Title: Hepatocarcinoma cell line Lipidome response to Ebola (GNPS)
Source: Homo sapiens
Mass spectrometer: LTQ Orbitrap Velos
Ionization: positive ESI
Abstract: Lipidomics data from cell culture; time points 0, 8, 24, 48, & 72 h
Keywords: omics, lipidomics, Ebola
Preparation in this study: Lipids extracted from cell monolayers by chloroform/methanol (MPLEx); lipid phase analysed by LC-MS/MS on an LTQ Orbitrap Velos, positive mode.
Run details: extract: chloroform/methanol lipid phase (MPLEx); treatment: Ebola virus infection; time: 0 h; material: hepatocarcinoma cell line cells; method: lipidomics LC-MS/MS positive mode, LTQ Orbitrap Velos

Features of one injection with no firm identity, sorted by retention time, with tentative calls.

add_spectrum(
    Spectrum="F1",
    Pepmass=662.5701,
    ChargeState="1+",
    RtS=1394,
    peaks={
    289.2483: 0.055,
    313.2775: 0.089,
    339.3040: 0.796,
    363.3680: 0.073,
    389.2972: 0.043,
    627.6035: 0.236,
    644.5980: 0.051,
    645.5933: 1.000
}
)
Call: Ion formula probably C41H76NO5+. This scan alone may not settle the call. Some main peaks are unassigned, so the spectrum may be mixed.

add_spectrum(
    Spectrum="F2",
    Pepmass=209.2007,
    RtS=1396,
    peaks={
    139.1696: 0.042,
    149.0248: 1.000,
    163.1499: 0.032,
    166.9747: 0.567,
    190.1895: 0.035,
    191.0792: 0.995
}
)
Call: Likely siloxane background ion. This scan alone may not settle the call. Confidence 0.86.

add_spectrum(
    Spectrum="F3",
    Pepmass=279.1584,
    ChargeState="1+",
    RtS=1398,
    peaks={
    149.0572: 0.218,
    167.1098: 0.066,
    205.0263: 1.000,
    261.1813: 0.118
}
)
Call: Ion formula C16H23O4+; adduct and structure open. This scan alone may not settle the call. Some main peaks are unassigned, so the spectrum may be mixed.

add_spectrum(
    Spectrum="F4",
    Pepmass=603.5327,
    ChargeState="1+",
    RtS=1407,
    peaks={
    135.1271: 0.083,
    149.1634: 0.076,
    151.1770: 0.043,
    247.2679: 0.229,
    265.2897: (1.000, "C19H37+"),
    293.2892: 0.043,
    321.2950: 0.243,
    339.3408: 0.231,
    529.5435: 0.228,
    547.5484: 0.057
}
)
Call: Ion formula probably C39H71O4+.

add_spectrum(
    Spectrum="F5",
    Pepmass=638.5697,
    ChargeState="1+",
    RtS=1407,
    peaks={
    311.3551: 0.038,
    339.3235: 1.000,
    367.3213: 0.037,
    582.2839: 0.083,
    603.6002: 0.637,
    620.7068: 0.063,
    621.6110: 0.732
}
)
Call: Ion formula C39H76NO5+; adduct and structure open. This scan alone may not settle the call. Some main peaks are unassigned, so the spectrum may be mixed.

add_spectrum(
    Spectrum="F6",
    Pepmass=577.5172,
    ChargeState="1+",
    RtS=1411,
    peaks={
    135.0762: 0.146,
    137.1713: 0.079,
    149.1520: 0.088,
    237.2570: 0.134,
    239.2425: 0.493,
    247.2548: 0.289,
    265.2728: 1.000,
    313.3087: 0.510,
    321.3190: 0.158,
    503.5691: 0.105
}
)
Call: Ion formula C37H69O4+; adduct and structure open. This scan alone may not settle the call.

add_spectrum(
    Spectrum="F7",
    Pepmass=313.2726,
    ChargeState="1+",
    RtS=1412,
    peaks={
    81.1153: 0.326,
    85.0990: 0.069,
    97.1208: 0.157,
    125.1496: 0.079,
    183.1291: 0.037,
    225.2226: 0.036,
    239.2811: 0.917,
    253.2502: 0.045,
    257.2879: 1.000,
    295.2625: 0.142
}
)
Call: Ion formula probably C19H37O3+. Some main peaks are unassigned, so the spectrum may be mixed.

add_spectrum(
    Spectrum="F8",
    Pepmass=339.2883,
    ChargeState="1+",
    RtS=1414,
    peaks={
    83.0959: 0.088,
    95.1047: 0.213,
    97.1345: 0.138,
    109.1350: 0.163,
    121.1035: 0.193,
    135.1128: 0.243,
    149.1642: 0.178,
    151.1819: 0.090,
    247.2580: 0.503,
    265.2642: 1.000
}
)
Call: Ion formula C21H39O3+; adduct and structure open. This scan alone may not settle the call. Some main peaks are unassigned, so the spectrum may be mixed.

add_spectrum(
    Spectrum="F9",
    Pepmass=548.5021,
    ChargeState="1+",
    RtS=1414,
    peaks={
    107.0489: (1.000, "C7H7O+"),
    149.0596: (0.676, "C9H9O2+"),
    163.1116: (0.161, "C11H15O+"),
    167.0708: (0.101, "C9H11O3+"),
    172.9192: 0.032,
    205.1256: 0.041,
    211.7623: 0.031,
    301.3216: 0.032,
    503.5927: 0.032
}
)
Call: Likely Irganox 1076, CCCCCCCCCCCCCCCCCCOC(=O)CCc1cc(C(C)(C)C)c(O)c(C(C)(C)C)c1 or a close isomer (C35H62O3, [M+NH4]+). Confidence 0.80.
Chance of each structure for C35H62O3 [M+NH4]+: Irganox 1076, CCCCCCCCCCCCCCCCCCOC(=O)CCc1cc(C(C)(C)C)c(O)c(C(C)(C)C)c1 80%; something else 20%

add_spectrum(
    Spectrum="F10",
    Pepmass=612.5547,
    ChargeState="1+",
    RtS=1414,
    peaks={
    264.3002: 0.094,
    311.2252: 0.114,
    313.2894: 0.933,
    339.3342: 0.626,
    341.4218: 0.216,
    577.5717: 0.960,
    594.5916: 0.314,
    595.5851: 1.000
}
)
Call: Ion formula probably C37H74NO5+.

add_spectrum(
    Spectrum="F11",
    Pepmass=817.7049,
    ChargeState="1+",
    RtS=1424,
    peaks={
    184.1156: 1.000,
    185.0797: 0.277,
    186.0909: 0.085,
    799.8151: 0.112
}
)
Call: Ion formula probably C47H96N2O6P+. What was isolated is the M+2 isotope of that ion.

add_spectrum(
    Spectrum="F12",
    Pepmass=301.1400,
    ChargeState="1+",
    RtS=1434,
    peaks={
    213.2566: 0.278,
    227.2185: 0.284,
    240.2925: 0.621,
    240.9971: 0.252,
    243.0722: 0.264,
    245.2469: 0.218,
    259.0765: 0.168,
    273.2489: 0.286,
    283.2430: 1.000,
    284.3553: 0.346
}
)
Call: Ion formula probably C16H22NaO4+. This scan alone may not settle the call.

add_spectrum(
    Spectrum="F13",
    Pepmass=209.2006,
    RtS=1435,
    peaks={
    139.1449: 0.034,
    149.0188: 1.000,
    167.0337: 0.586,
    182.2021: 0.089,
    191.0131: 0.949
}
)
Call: Ion formula C13H25N2+; adduct and structure open. This scan alone may not settle the call. Some main peaks are unassigned, so the spectrum may be mixed.

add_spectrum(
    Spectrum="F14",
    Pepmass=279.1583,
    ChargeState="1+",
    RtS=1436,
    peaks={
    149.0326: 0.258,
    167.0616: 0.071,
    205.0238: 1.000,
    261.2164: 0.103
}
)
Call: Ion formula C16H23O4+; adduct and structure open. This scan alone may not settle the call. Some main peaks are unassigned, so the spectrum may be mixed.

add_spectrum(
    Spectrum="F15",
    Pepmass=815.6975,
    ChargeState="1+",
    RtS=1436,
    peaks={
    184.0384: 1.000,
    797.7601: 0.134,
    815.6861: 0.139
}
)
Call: Ion formula C47H96N2O6P+; adduct and structure open.
